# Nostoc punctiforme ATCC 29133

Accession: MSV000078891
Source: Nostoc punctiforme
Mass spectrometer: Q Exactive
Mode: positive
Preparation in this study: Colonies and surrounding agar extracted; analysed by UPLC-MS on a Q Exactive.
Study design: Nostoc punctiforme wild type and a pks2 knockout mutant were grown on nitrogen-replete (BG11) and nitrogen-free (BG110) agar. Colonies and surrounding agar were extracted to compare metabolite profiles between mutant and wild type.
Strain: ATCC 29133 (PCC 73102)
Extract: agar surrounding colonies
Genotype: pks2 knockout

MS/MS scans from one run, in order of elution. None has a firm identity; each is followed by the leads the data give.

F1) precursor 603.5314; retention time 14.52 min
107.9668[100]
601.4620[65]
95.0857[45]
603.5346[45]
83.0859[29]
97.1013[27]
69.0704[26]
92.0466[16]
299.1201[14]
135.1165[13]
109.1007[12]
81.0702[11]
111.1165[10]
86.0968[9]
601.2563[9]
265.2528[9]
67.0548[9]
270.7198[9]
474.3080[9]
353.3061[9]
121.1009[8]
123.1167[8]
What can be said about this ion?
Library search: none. No confident formula. By mass alone: 135.1165 C10H15+, 123.1167 C9H15+, 121.1009 C9H13+, 111.1165 C8H15+, 109.1007 C8H13+, 97.1013 C7H13+, 95.0857 C7H11+, 86.0968 C5H12N+, 83.0859 C6H11+, 81.0702 C6H9+, 69.0704 C5H9+, 67.0548 C5H7+.

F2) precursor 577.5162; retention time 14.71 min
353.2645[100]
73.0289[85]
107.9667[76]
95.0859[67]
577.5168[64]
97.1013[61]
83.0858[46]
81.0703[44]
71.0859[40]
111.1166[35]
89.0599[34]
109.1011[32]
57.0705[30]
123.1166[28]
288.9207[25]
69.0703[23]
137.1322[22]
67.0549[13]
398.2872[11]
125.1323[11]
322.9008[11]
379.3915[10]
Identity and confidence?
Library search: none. No confident formula. By mass alone: 137.1322 C10H17+, 125.1323 C9H17+, 123.1166 C9H15+, 111.1166 C8H15+, 109.1011 C8H13+, 97.1013 C7H13+, 95.0859 C7H11+, 89.0599 C4H9O2+, 83.0858 C6H11+, 81.0703 C6H9+, 73.0289 C3H5O2+, 71.0859 C5H11+, 69.0703 C5H9+, 67.0549 C5H7+, 57.0705 C4H9+.

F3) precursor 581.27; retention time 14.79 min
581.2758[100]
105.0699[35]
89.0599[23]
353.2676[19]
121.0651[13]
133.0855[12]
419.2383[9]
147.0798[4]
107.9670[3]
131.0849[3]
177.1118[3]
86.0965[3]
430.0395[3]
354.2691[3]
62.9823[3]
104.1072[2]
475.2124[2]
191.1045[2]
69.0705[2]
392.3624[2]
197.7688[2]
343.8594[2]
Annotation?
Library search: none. No confident formula. By mass alone: 121.0651 C8H9O+, 105.0699 C8H9+, 104.1072 C5H14NO+, 89.0599 C4H9O2+, 86.0965 C5H12N+, 69.0705 C5H9+.

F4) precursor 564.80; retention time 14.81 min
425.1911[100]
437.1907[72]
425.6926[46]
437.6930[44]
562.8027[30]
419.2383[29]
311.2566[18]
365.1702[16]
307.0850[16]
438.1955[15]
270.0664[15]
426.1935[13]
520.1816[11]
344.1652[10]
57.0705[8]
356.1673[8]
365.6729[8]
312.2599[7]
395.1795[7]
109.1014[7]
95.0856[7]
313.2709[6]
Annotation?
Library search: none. No confident formula. By mass alone: 109.1014 C8H13+, 95.0856 C7H11+, 57.0705 C4H9+.

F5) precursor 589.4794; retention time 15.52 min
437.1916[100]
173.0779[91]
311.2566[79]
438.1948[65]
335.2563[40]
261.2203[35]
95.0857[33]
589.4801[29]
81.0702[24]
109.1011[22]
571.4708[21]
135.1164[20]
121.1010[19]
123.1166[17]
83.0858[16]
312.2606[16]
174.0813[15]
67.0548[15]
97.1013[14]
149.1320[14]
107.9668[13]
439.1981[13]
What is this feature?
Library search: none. No confident formula. By mass alone: 123.1166 C9H15+, 121.1010 C9H13+, 109.1011 C8H13+, 97.1013 C7H13+, 95.0857 C7H11+, 83.0858 C6H11+, 81.0702 C6H9+, 67.0548 C5H7+.

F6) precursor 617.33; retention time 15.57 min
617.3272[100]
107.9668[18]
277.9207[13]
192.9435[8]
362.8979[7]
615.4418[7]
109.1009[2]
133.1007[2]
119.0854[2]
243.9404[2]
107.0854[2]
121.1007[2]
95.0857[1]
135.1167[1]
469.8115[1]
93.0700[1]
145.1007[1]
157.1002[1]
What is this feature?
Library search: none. No confident formula. By mass alone: 135.1167 C10H15+, 119.0854 C9H11+, 109.1009 C8H13+, 107.0854 C8H11+, 95.0857 C7H11+, 93.0700 C7H9+.

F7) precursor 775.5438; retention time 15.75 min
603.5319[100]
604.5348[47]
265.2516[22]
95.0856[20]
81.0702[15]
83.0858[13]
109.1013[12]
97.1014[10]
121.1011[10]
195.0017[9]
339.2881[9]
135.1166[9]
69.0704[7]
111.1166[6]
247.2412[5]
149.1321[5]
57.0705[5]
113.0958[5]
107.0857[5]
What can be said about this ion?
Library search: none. No confident formula. By mass alone: 149.1321 C11H17+, 135.1166 C10H15+, 121.1011 C9H13+, 111.1166 C8H15+, 109.1013 C8H13+, 97.1014 C7H13+, 95.0856 C7H11+, 83.0858 C6H11+, 81.0702 C6H9+, 69.0704 C5H9+.

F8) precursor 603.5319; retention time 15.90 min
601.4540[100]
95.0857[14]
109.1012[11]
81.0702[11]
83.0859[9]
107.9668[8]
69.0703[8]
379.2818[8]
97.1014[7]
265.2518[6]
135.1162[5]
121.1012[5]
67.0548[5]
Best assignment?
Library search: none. No confident formula. By mass alone: 121.1012 C9H13+, 109.1012 C8H13+, 97.1014 C7H13+, 95.0857 C7H11+, 83.0859 C6H11+, 81.0702 C6H9+, 69.0703 C5H9+.
